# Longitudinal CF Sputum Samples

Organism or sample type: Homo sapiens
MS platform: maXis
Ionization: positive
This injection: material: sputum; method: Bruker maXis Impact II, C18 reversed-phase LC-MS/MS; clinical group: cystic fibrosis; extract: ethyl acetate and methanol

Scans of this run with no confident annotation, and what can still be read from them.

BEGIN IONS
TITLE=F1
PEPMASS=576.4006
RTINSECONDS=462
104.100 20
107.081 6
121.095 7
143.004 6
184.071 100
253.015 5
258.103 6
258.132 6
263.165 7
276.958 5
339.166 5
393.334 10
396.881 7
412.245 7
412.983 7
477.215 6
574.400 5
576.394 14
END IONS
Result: Composition C30H59NO7P+; not identified further.

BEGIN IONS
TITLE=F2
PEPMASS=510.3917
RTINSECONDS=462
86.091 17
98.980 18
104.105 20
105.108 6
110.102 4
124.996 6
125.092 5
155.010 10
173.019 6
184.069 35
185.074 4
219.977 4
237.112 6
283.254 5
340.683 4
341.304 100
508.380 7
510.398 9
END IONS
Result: Composition C26H57NO6P+; not identified further. Likely class: Glycerophospholipids. A better scan would help confirm this.
Assigned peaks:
  155.010 C3H8O5P+
  341.304 C21H41O3+

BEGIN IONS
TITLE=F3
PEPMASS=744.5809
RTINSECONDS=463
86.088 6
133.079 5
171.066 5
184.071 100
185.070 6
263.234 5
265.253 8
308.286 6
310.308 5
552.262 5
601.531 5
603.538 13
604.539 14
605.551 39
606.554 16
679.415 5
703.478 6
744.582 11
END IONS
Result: Ion formula probably C42H81NO7P+. The selected precursor is its M+2 isotope peak.

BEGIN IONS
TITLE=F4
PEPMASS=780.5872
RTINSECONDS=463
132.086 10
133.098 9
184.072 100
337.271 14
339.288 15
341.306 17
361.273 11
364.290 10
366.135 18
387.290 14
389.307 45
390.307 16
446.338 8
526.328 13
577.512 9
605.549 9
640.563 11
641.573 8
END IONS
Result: Ion formula probably C45H83NO7P+. Likely class: Glycerophospholipids.
Assigned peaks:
  337.271 C21H37O3+
  339.288 C21H39O3+
  341.306 C24H39N+•
  361.273 C23H37O3+
  387.290 C25H39O3+
  389.307 C28H39N+•
  446.338 C24H49NO4P+
  526.328 C28H49NO6P+
  605.549 C39H73O4+
  640.563 C42H74NO3+

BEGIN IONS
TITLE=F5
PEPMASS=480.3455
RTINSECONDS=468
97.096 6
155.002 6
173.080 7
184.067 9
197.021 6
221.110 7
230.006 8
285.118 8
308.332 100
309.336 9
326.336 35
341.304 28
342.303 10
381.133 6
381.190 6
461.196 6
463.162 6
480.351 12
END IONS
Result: Composition C24H51NO6P+; not identified further. A better scan would help confirm this.
Assigned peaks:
  197.021 C5H10O6P+
  308.332 C21H42N+
  341.304 C21H41O3+

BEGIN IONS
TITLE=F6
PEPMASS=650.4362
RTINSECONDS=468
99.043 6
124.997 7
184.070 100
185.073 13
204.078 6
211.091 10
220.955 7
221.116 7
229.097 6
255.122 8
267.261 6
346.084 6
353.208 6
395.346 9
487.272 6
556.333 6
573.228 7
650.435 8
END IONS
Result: Ion formula probably C33H65NO9P+.

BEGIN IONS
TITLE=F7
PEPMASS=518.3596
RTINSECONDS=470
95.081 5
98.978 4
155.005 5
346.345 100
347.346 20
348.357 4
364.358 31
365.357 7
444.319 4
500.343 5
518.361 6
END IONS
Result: Tentatively the lipid LPE O-22:3 (C27H52NO6P, [M+H]+). A better scan would help confirm this.
Assigned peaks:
  346.345 C24H44N+
  364.358 C24H46NO+
  518.361 C27H53NO6P+ (precursor)

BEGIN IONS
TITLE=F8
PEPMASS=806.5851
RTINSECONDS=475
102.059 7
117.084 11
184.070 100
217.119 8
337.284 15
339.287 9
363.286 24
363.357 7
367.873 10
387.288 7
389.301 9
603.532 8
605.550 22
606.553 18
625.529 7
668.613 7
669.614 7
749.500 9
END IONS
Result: Ion formula probably C43H85NO10P+. A better scan would help confirm this.

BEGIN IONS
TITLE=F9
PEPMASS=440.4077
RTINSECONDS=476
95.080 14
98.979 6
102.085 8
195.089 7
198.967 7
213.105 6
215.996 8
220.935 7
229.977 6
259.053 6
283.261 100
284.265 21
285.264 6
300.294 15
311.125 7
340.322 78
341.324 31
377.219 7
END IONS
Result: Ion formula probably C27H54NO3+. A better scan would help confirm this.
Assigned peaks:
  283.261 C18H35O2+
  340.322 C21H42NO2+

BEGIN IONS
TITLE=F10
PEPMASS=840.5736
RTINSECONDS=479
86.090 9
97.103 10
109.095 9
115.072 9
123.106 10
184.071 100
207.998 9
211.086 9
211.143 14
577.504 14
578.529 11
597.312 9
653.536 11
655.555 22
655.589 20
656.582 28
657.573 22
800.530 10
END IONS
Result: Composition C46H83NO10P+; not identified further.

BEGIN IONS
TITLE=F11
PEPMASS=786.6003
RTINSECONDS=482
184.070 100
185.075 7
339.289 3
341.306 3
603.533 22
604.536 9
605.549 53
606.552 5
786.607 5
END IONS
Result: Composition C44H85NO8P+; not identified further.

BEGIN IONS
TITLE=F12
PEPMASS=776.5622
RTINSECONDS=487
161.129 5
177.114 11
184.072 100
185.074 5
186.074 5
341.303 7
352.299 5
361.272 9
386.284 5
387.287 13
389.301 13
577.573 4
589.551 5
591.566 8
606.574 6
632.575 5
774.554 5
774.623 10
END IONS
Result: Ion formula probably C45H79NO7P+. Likely class: Glycerophospholipids. A better scan would help confirm this.
Assigned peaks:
  341.303 C21H41O3+
  352.299 C25H38N+
  361.272 C23H37O3+
  386.284 C28H36N+
  387.287 C25H39O3+
  589.551 C39H73O3+
  632.575 C44H74NO+

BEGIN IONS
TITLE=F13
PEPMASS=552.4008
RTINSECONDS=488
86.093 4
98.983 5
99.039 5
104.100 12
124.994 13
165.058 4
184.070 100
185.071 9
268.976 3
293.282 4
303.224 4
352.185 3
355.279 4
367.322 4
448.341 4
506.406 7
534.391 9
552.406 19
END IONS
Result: Composition C28H59NO7P+; not identified further.

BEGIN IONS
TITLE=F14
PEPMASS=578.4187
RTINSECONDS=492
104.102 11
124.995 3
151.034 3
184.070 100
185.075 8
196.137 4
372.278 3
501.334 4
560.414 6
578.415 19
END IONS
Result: Composition C30H61NO7P+; not identified further.

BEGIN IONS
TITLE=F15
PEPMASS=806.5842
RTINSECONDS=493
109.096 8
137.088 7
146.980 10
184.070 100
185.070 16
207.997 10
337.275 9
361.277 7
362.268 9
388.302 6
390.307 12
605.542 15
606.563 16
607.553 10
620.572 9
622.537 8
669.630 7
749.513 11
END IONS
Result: Ion formula probably C43H85NO10P+. A better scan would help confirm this.

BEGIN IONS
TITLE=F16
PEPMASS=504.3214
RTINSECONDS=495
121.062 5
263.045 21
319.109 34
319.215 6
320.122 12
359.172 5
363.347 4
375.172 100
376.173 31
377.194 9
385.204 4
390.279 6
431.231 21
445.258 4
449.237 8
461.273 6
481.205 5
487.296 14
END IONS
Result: Ion formula probably C29H47NO4P+.
Candidates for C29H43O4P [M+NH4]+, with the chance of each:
  CC(C)(C)c1cc2c(c(C(C)(C)C)c1)OP(=O)(O)Oc1c(cc(C(C)(C)C)cc1C(C)(C)C)C2, p=45%
  something else, p=55%
Assigned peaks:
  263.045 C13H12O4P+
  319.109 C17H20O4P+
  375.172 C21H28O4P+
  390.279 C27H36NO+
  487.296 C29H44O4P+

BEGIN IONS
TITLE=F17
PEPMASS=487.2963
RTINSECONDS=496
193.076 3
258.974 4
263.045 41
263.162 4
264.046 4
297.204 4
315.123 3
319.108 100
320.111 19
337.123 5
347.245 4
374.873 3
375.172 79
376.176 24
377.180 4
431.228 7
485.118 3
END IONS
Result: Ion formula probably C29H44O4P+. A better scan would help confirm this.
Assigned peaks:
  263.045 C13H12O4P+
  319.108 C17H20O4P+
  375.172 C21H28O4P+

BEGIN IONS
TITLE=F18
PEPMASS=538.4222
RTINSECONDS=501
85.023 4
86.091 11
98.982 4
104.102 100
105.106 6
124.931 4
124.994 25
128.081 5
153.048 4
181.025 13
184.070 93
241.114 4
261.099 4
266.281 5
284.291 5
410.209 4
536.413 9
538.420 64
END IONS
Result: Composition C28H61NO6P+; not identified further. Some main peaks are unassigned, so the spectrum may be mixed.

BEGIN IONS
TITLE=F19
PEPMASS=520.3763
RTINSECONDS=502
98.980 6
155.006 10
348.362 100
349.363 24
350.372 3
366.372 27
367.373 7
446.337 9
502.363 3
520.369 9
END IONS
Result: Likely the lipid LPE O-22:2 (C27H54NO6P, [M+H]+).
Assigned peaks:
  348.362 C24H46N+
  366.372 C24H48NO+
  446.337 C24H49NO4P+
  520.369 C27H55NO6P+ (precursor)

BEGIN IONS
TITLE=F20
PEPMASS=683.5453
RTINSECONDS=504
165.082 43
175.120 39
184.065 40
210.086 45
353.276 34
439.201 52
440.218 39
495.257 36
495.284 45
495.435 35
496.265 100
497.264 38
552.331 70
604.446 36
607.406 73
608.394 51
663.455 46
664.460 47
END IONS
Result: Ion formula probably C38H76NaO8+. A better scan would help confirm this. Some main peaks are unassigned, so the spectrum may be mixed.

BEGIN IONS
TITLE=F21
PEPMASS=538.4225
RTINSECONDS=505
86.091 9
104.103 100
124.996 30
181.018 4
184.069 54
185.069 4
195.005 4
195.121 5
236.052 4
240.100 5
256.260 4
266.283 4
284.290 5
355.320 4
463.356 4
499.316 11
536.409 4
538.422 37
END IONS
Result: Composition C28H61NO6P+; not identified further. A better scan would help confirm this. Some main peaks are unassigned, so the spectrum may be mixed.

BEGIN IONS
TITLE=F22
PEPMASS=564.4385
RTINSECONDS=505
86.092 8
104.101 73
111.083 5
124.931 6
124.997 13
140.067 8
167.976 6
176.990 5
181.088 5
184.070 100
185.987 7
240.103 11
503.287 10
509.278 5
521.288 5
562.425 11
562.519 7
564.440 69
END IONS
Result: Ion formula probably C30H63NO6P+. Some main peaks are unassigned, so the spectrum may be mixed.

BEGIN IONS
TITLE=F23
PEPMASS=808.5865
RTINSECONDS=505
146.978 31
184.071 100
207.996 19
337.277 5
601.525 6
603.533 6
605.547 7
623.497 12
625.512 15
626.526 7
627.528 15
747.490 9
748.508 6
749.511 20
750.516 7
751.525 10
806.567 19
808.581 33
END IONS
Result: Ion formula probably C44H84NNaO8P+.
Assigned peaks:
  627.528 C39H72NaO4+
  751.525 C41H77NaO8P+
  808.581 C44H84NNaO8P+ (precursor)

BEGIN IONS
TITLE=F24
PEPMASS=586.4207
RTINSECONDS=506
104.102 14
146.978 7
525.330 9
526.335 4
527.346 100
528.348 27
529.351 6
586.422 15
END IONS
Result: Likely the lipid LPC O-22:1 (C30H62NO6P, [M+Na]+).
Assigned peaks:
  527.346 C27H53NaO6P+
  586.422 C30H62NNaO6P+ (precursor)

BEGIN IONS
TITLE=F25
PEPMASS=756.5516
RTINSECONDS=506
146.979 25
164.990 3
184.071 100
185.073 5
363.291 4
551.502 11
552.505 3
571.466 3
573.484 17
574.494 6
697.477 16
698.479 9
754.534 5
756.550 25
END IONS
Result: Ion formula probably C42H79NO8P+.
